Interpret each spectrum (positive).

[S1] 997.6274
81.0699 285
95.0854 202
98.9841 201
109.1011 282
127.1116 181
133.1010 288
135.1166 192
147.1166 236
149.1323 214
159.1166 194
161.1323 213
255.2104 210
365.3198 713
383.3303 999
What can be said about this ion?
Small ions: 161.1323 C12H17+, 159.1166 C12H15+, 149.1323 C11H17+, 147.1166 C11H15+, 135.1166 C10H15+, 127.1116 C8H15O+, 109.1011 C8H13+, 95.0854 C7H11+, 81.0699 C6H9+. No confident formula. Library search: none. Elutes at 316 s.

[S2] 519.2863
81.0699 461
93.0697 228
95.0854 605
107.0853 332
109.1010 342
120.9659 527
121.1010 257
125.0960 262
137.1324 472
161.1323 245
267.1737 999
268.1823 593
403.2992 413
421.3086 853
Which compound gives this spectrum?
Mass differences fit H3PO4 to 421.3086. Small ions: 161.1323 C12H17+, 137.1324 C10H17+, 125.0960 C8H13O+, 109.1010 C8H13+, 107.0853 C8H11+, 95.0854 C7H11+, 93.0697 C7H9+, 81.0699 C6H9+. No confident formula. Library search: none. Elutes at 320 s.

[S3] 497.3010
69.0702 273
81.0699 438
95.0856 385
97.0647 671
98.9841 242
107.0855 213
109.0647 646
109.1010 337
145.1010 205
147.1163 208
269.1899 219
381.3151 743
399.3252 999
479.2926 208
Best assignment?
Mass differences fit H3PO4 to 399.3252. Small ions: 147.1163 C11H15+, 145.1010 C11H13+, 109.1010 C8H13+, 109.0647 C7H9O+, 107.0855 C8H11+, 97.0647 C6H9O+, 95.0856 C7H11+, 81.0699 C6H9+, 69.0702 C5H9+. No confident formula. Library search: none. Elutes at 320 s.

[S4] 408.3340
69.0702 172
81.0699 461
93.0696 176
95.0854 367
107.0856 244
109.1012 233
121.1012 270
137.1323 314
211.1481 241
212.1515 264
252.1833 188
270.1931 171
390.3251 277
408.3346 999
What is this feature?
Small ions: 137.1323 C10H17+, 109.1012 C8H13+, 107.0856 C8H11+, 95.0854 C7H11+, 93.0696 C7H9+, 81.0699 C6H9+, 69.0702 C5H9+. No confident formula. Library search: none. Elutes at 322 s.

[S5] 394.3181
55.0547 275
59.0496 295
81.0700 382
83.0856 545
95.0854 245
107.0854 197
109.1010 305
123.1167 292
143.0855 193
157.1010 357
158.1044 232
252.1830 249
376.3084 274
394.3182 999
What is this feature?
Mass differences fit H2O to 376.3084. Small ions: 157.1010 C12H13+, 143.0855 C11H11+, 123.1167 C9H15+, 109.1010 C8H13+, 107.0854 C8H11+, 95.0854 C7H11+, 83.0856 C6H11+, 81.0700 C6H9+, 59.0496 C3H7O+, 55.0547 C4H7+. No confident formula. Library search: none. Elutes at 328 s.

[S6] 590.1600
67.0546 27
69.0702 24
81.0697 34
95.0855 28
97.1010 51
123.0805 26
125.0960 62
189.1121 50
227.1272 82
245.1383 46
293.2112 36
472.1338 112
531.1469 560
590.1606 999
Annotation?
Small ions: 125.0960 C8H13O+, 97.1010 C7H13+, 95.0855 C7H11+, 81.0697 C6H9+. Candidate ion formulas, none certain: C22H34NNaO14P+ (93% of fragment height). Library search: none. Elutes at 328 s.

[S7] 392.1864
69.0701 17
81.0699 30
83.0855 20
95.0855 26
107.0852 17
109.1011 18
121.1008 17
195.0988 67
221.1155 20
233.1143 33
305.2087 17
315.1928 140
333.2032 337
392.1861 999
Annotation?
Small ions: 109.1011 C8H13+, 107.0852 C8H11+, 95.0855 C7H11+, 83.0855 C6H11+, 81.0699 C6H9+, 69.0701 C5H9+. Candidate ion formulas, none certain: C19H31NNaO4S+ (96% of fragment height). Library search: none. Elutes at 337 s.

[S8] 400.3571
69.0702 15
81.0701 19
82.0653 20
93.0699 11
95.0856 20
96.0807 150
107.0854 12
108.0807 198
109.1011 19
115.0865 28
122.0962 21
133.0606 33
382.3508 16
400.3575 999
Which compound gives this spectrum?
Best ion formula, uncertain: C27H46NO+. (p = 0.80). Elutes at 349 s.
Peaks: m/z 69.0702 C5H9+ | m/z 81.0701 C6H9+ | m/z 82.0653 C5H8N+ | m/z 93.0699 C7H9+ | m/z 95.0856 C7H11+ | m/z 96.0807 C6H10N+ | m/z 107.0854 C8H11+ | m/z 108.0807 C7H10N+ | m/z 109.1011 C8H13+ | m/z 122.0962 C8H12N+ | m/z 400.3575 C27H46NO+ precursor
Candidates for C27H45NO [M+H]+, with the chance of each: C=C(CN)CCC1OC2CC3C4CCC5CCCCC5(C)C4CCC3(C)C2C1C 15% | Spirosolane, CC1CCC2(NC1)OC1CC3C4CCC5CCCCC5(C)C4CCC3(C)C1C2C 10% | CC(=CN)CCC1OC2CC3C4CCC5CCCCC5(C)C4CCC3(C)C2C1C 6% | none of these 69%

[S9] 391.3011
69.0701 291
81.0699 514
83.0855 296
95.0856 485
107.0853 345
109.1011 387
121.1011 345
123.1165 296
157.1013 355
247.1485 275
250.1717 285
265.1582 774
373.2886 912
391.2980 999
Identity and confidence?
Small ions: 157.1013 C12H13+, 123.1165 C9H15+, 109.1011 C8H13+, 107.0853 C8H11+, 95.0856 C7H11+, 83.0855 C6H11+, 81.0699 C6H9+, 69.0701 C5H9+. No confident formula. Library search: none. Elutes at 356 s.

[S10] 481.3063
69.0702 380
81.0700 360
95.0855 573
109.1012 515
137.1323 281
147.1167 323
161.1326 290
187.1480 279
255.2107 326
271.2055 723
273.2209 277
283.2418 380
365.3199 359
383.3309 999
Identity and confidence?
Small ions: 161.1326 C12H17+, 147.1167 C11H15+, 137.1323 C10H17+, 109.1012 C8H13+, 95.0855 C7H11+, 81.0700 C6H9+, 69.0702 C5H9+. No confident formula. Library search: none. Elutes at 358 s.

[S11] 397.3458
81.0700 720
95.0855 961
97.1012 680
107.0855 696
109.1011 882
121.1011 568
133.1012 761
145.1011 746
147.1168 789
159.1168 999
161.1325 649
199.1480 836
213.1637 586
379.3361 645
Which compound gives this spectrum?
Mass differences fit H2O to 379.3361. Small ions: 161.1325 C12H17+, 159.1168 C12H15+, 147.1168 C11H15+, 145.1011 C11H13+, 109.1011 C8H13+, 107.0855 C8H11+, 97.1012 C7H13+, 95.0855 C7H11+, 81.0700 C6H9+. No confident formula. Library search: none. Elutes at 377 s.

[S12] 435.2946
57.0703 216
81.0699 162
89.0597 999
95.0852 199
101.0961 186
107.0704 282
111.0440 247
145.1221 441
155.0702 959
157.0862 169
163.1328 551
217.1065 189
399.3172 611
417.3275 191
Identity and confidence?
[M+H]+ of C22H42O8; a weak lead is bis[2-(2-butoxyethoxy)ethyl] 3-methylpentanedioate, CCCCOCCOCCOC(=O)CC(C)CC(=O)OCCOCCOCCCC or something close to it. (p = 0.50). Elutes at 388 s.
Peaks: m/z 57.0703 C4H9+ | m/z 81.0699 C6H9+ | m/z 89.0597 C4H9O2+ | m/z 95.0852 C7H11+ | m/z 101.0961 C6H13O+ | m/z 107.0704 C4H11O3+ | m/z 111.0440 C6H7O2+ | m/z 145.1221 C8H17O2+ | m/z 155.0702 C8H11O3+ | m/z 157.0862 C8H13O3+ | m/z 163.1328 C8H19O3+ | m/z 217.1065 C10H17O5+
Candidates for C22H42O8 [M+H]+, with the chance of each: Bis[2-(2-butoxyethoxy)ethyl] hexandioate, CCCCOCCOCCOC(=O)CCCCC(=O)OCCOCCOCCCC 29% | bis[2-[2-(2-methylpropoxy)ethoxy]ethyl] hexanedioate, CC(C)COCCOCCOC(=O)CCCCC(=O)OCCOCCOCC(C)C 3% | bis[2-(2-butoxyethoxy)ethyl] 3-methylpentanedioate, CCCCOCCOCCOC(=O)CC(C)CC(=O)OCCOCCOCCCC 3% | bis[2-(2-butoxyethoxy)ethyl] 2-propylpropanedioate, CCCCOCCOCCOC(=O)C(CCC)C(=O)OCCOCCOCCCC 3% | none of these 62%

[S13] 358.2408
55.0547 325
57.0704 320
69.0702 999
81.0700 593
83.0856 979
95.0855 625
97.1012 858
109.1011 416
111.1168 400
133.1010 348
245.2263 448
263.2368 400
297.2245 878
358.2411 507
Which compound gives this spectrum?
Candidate ion formulas, none certain: C19H36NO3S+ (91% of fragment height). The first would be C19H35NO3S as [M+H]+. Assuming C19H36NO3S+: fragment formulas: 297.2245 C18H33OS+, 263.2368 C18H31O+, 245.2263 C18H29+, 111.1168 C8H15+, 109.1011 C8H13+, 97.1012 C7H13+, 95.0855 C7H11+, 83.0856 C6H11+, 81.0700 C6H9+, 69.0702 C5H9+, 57.0704 C4H9+, 55.0547 C4H7+. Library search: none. Elutes at 408 s.

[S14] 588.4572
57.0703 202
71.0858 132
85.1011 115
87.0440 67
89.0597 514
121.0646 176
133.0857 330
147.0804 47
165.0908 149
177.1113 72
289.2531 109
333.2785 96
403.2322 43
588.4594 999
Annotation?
Small ions: 165.0908 C10H13O2+, 121.0646 C8H9O+, 89.0597 C4H9O2+, 87.0440 C4H7O2+, 85.1011 C6H13+, 71.0858 C5H11+, 57.0703 C4H9+. No confident formula. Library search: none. Elutes at 466 s.

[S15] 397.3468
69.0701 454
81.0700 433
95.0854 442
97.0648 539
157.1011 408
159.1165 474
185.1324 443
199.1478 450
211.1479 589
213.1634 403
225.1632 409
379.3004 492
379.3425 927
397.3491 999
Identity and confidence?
Small ions: 159.1165 C12H15+, 157.1011 C12H13+, 97.0648 C6H9O+, 95.0854 C7H11+, 81.0700 C6H9+, 69.0701 C5H9+. No confident formula. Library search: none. Elutes at 471 s.

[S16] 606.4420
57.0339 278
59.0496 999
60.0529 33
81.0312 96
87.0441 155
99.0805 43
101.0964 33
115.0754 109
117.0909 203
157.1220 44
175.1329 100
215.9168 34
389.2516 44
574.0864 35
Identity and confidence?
Small ions: 117.0909 C6H13O2+, 115.0754 C6H11O2+, 87.0441 C4H7O2+, 59.0496 C3H7O+, 57.0339 C3H5O+. No confident formula. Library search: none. Elutes at 607 s.

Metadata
Source given for the study: environmental samples
Instrument: Q Exactive
Run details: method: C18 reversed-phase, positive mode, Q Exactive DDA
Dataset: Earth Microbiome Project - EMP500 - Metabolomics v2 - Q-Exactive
